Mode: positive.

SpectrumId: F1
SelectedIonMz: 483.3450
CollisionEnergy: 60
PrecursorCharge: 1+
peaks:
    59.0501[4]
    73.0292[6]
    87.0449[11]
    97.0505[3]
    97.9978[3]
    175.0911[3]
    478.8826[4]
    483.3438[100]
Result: Small ions: 87.0449 C4H7O2+, 73.0292 C3H5O2+. No formula scored well. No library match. RT = 685 s

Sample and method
Mass spectrometer: Thermo Q Exactive Orbitrap
Run type: pooled QC
Sample metadata: material: Feces; duration: 2 weeks; chromatography: Reversed phase; ACQUITY UPLC HSS T3 (100 x 2.1mm, 1.8um)
Study: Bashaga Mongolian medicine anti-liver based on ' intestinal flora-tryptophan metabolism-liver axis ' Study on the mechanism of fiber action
